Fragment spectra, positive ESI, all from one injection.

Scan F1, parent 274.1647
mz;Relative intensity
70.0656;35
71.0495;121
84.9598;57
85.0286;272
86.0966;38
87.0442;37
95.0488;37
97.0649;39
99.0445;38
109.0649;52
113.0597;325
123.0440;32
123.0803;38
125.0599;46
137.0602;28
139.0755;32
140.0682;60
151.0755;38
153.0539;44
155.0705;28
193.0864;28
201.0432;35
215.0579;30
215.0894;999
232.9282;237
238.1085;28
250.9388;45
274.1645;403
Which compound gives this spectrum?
Ion formula probably C13H24NO5+. Retention 41 s.

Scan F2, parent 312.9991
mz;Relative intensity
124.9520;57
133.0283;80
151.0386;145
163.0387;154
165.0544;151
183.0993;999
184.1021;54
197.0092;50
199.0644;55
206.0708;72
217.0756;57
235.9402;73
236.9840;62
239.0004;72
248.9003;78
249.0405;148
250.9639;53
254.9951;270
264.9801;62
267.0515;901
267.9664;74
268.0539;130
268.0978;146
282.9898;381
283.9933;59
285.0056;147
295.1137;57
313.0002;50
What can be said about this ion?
Losses from the precursor: CO to 285.0056, CH2O to 282.9898. Retention 61 s.

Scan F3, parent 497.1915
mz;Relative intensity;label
81.0337;61;C5H5O+
85.0285;55;C4H5O2+
87.0443;119;C4H7O2+
89.0599;537;C4H9O2+
95.0491;64;C6H7O+
107.0492;239;C7H7O+
111.0441;85;C6H7O2+
133.0860;269;C6H13O3+
137.0599;106;C8H9O2+
149.0602;63;C9H9O2+
151.0392;409;C8H7O3+
155.0703;84;C8H11O3+
169.0498;72;C8H9O4+
177.0552;94;C10H9O3+
181.0497;999;C9H9O4+
199.0600;77;C9H11O5+
325.0912;59;C15H17O8+
343.1066;63;
356.0918;97;
388.1175;85;C23H18NO5+
416.1112;63;C24H18NO6+ (C2H11NO2 lost)
420.1445;121;C24H22NO6+ (C2H7NO2 lost)
421.1428;71;
447.3470;52;
452.1592;51;
465.1664;75;C25H25N2O7+ (CH4O lost)
466.1723;55;
497.1910;663;C26H29N2O8+ precursor
Identity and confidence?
Ion formula probably C26H29N2O8+. Retention 132 s.

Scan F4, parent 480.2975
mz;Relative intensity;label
76.0396;560;C2H6NO2+
81.0701;167;C6H9+
85.0286;718;C4H5O2+
85.0650;186;C5H9O+
89.0598;259;
97.0286;182;C5H5O2+
107.0493;322;C7H7O+
126.0221;187;
127.0392;204;C6H7O3+
133.0650;303;C9H9O+
145.0497;216;C6H9O4+
147.0807;184;C10H11O+
158.0814;174;C7H12NO3+
187.1118;195;C13H15O+
209.1329;349;C16H17+
211.0758;216;C14H11O2+
212.0788;268;
281.1541;435;
282.1568;971;C11H24NO7+
283.1600;187;
315.2108;457;C24H27+
333.2213;999;C24H29O+
334.2244;274;
351.2324;610;C24H31O2+
408.2536;334;C26H34NO3+ (H8O4 lost)
426.2644;224;C26H36NO4+ (3 H2O lost)
444.2751;370;C26H38NO5+ (2 H2O lost)
447.3471;165;
Best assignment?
Ion formula probably C26H42NO7+. Retention 150 s.

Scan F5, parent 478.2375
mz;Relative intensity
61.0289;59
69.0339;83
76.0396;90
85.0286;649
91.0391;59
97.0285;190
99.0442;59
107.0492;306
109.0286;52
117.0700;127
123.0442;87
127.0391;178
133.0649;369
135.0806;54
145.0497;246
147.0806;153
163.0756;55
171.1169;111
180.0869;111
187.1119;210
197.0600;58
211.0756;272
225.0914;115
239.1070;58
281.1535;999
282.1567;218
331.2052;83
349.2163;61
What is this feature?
Small ions: 171.1169 C13H15+, 117.0700 C9H9+, 91.0391 C3H7O3+, 85.0286 C4H5O2+, 76.0396 C2H6NO2+, 69.0339 C4H5O+, 61.0289 C2H5O2+. Retention 151 s.

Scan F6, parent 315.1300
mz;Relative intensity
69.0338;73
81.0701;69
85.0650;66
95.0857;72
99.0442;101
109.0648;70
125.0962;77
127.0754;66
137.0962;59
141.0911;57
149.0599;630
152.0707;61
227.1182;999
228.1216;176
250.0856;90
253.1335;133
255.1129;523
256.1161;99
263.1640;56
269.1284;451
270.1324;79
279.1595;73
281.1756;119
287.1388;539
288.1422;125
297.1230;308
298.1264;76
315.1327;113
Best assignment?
Likely metal adduct ion. Retention 156 s.

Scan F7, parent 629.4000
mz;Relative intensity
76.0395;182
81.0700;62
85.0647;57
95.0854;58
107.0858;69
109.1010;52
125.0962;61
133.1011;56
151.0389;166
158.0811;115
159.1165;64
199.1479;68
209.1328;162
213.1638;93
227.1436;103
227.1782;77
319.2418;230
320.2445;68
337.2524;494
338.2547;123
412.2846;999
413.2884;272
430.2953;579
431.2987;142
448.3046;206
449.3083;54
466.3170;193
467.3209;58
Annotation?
Small ions: 159.1165 C12H15+, 133.1011 C10H13+, 109.1010 C8H13+, 107.0858 C8H11+, 95.0854 C7H11+, 81.0700 C6H9+, 76.0395 C2H6NO2+. Retention 179 s.

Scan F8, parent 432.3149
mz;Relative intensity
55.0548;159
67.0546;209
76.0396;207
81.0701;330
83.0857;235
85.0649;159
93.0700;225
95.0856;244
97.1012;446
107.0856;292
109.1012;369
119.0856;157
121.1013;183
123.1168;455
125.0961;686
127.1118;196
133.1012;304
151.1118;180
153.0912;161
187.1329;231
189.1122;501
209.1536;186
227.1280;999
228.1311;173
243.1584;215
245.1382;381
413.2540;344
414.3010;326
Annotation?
Candidate ion formulas, none certain: C23H46NO4S+ 0.63. Top candidate: [M+H]+ of C23H45NO4S. Under C23H46NO4S+: assigned ions: 243.1584 C13H23O4+, 227.1280 C12H19O4+, 209.1536 C13H21O2+, 189.1122 C9H17O4+, 187.1329 C10H19O3+, 153.0912 C9H13O2+, 151.1118 C10H15O+, 133.1012 C10H13+, 127.1118 C8H15O+, 125.0961 C8H13O+, 123.1168 C9H15+, 121.1013 C9H13+, 119.0856 C9H11+, 109.1012 C8H13+, 107.0856 C8H11+, 97.1012 C7H13+, 95.0856 C7H11+, 93.0700 C7H9+, 85.0649 C5H9O+, 83.0857 C6H11+, 81.0701 C6H9+, 76.0396 C2H6NO2+, 67.0546 C5H7+, 55.0548 C4H7+. Retention 202 s.

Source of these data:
Organism: Homo sapiens
MS platform: Q Exactive
Method: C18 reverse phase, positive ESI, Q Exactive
Material: feces
Extract: ethanol-water (9:1)
Time: day 5
Repository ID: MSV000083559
